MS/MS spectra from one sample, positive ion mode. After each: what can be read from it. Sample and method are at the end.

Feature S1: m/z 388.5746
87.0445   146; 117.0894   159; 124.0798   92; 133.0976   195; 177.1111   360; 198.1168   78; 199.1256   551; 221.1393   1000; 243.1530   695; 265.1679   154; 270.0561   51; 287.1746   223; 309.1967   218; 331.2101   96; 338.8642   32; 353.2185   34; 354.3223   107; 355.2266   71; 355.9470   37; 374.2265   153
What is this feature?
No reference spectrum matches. No formula scored well. Retention time: 692 s.

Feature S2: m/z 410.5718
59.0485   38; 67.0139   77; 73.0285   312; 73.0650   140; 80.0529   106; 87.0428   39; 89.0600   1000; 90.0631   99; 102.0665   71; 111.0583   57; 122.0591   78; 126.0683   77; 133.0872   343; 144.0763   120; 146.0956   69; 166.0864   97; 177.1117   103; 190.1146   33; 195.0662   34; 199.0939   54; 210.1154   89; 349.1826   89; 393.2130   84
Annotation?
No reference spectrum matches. No formula scored well. Retention time: 698 s.

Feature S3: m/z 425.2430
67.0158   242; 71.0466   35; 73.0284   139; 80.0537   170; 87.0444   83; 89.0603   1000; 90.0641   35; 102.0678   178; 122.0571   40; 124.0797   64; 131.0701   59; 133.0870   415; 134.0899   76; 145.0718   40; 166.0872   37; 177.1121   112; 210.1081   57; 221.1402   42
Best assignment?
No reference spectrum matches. No formula scored well. Retention time: 704 s.

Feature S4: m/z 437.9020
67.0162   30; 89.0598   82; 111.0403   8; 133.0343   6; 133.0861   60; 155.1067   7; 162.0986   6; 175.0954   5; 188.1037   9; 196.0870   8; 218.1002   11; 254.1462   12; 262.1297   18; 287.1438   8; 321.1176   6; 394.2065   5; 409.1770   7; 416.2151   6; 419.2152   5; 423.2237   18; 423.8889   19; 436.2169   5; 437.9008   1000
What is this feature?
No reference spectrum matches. No formula scored well. Retention time: 704 s.

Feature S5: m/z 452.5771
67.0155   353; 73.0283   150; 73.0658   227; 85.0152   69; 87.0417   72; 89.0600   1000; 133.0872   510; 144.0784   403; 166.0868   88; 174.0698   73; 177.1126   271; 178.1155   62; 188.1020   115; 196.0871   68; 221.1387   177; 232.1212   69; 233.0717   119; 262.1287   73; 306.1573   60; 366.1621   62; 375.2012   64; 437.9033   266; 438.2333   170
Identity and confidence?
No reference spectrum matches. No formula scored well. Retention time: 709 s.

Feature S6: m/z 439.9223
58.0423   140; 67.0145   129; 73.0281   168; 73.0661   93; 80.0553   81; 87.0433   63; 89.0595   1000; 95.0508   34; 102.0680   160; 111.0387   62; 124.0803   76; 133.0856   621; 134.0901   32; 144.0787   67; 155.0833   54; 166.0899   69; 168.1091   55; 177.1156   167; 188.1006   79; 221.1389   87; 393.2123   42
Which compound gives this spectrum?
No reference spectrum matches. No formula scored well. Retention time: 709 s.

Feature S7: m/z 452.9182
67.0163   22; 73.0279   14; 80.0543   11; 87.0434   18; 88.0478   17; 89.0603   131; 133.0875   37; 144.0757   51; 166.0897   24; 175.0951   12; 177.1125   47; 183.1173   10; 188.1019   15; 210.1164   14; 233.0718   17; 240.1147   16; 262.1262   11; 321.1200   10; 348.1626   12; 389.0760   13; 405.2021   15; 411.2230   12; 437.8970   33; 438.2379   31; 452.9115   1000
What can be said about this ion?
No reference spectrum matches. No formula scored well. Retention time: 710 s.

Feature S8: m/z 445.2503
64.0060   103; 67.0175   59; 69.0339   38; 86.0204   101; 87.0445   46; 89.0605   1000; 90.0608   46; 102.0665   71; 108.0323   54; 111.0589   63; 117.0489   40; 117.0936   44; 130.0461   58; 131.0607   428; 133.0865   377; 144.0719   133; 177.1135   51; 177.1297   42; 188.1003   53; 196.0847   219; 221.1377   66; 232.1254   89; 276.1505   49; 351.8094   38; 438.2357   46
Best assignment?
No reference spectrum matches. No formula scored well. Retention time: 711 s.

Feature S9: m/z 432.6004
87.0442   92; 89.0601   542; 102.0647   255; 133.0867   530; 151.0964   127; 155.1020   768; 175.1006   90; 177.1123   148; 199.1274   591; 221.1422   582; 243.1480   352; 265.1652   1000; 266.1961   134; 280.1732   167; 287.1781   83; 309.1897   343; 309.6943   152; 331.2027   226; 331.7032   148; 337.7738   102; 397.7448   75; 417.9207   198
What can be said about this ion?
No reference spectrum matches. No formula scored well. Retention time: 713 s.

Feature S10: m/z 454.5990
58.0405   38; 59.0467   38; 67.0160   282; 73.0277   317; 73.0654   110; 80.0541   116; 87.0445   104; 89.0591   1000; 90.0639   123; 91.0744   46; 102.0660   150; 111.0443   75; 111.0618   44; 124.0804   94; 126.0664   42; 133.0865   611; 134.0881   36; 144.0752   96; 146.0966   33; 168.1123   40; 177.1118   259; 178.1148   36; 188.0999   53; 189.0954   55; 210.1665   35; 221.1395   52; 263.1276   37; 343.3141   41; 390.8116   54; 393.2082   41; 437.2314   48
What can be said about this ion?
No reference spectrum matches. No formula scored well. Retention time: 714 s.

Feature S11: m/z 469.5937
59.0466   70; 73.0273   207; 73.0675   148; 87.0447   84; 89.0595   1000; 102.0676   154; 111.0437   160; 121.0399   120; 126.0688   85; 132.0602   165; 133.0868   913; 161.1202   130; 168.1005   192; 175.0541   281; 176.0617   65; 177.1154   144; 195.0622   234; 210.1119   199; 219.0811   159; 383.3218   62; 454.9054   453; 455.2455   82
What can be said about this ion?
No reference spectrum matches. No formula scored well. Retention time: 717 s.

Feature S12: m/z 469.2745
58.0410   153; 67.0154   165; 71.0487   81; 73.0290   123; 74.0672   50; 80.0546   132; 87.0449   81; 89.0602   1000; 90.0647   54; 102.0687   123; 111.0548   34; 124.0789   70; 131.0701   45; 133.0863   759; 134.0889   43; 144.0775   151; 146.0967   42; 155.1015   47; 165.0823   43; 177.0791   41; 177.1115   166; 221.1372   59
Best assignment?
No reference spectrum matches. No formula scored well. Retention time: 719 s.

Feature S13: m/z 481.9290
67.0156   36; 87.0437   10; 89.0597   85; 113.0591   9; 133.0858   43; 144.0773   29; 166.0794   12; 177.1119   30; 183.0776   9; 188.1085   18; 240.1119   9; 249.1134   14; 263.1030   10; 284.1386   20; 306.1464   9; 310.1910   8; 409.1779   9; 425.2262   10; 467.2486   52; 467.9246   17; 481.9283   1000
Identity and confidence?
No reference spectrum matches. No formula scored well. Retention time: 720 s.

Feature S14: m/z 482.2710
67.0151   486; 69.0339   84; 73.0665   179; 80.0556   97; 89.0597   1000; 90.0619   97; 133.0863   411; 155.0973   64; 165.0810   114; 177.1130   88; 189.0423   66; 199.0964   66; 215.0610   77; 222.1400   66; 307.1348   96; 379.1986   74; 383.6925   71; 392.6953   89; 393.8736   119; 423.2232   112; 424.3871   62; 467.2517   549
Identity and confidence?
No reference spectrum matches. No formula scored well. Retention time: 721 s.

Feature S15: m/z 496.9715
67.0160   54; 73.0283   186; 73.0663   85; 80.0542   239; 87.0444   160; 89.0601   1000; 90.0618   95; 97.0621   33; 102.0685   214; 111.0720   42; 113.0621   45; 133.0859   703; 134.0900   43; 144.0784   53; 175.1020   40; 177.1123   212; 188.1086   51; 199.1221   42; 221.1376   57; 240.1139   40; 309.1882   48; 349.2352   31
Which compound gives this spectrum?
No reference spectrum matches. No formula scored well. Retention time: 731 s.

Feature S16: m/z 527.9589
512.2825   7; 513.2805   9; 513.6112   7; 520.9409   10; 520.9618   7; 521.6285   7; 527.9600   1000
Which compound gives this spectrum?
Reads as inorganic or metal-containing ion. Retention time: 732 s.

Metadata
Sample origin: Mus musculus
Mass spectrometer: 6545 Q-TOF LC/MS
Sample metadata: material: bronchoalveolar lavage fluid; extract: chloroform-methanol-water (1:3:1); treatment: ARDS, engineered EVs (IL10); health: ARDS; latitude and longitude as deposited: 40.00 N, 83.02 W
Project: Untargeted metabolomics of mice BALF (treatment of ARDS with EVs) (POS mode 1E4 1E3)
Tags: BALF, Mouse, ARDS, lung inflammation, Extracellular vesicles
